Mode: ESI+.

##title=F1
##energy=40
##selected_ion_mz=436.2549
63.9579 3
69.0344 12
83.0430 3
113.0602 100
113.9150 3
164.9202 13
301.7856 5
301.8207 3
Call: Tentatively C=C(C)C(=O)OCCOCCOCCOCCOCCOCCOC(=O)C(=C)C or a related isomer (C20H34O9, [M+NH4]+). Class: Carboxylic acids and derivatives. Estimated probability 0.52. Observed at 12.8 min.
Peak formulas, by exact mass: 113.0602 C6H9O2+; 69.0344 C4H5O+
Candidates for C20H34O9 [M+NH4]+, with the chance of each: C=C(C)C(=O)OCCOCCOCCOCCOCCOCCOC(=O)C(=C)C (0.36); other (0.64)

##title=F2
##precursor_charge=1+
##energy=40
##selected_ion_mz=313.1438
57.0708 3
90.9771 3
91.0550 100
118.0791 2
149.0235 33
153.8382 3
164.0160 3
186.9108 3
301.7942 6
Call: [M+H]+ of C19H20O4; probably Benzyl butyl phthalate, CCCCOC(=O)c1ccccc1C(=O)OCc1ccccc1 or a near isomer. Class: Benzene and substituted derivatives. Estimated probability 0.80. Observed at 12.8 min.
Peak formulas, by exact mass: 149.0235 C8H5O3+ (loss of C11H16O); 91.0550 C7H7+
Candidates for C19H20O4 [M+H]+, with the chance of each: Benzyl butyl phthalate, CCCCOC(=O)c1ccccc1C(=O)OCc1ccccc1 (0.80); other (0.20)

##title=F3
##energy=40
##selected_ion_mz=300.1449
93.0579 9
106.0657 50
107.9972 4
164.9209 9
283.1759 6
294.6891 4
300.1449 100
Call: Candidate ion formulas, none certain: C14H22NO6+ (52% of fragment height). By mass alone: 106.0657 C7H8N+. Observed at 12.8 min.

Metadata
Organism: Homo sapiens
MS platform: Thermo Q Exactive HF hybrid Orbitrap
Study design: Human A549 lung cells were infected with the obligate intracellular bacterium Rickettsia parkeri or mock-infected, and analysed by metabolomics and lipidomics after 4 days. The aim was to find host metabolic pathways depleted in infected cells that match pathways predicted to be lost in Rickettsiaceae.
Strain: A549
Treatment: mock infection (DMEM only)
Time: 4 days
Material: A549 cells
Study: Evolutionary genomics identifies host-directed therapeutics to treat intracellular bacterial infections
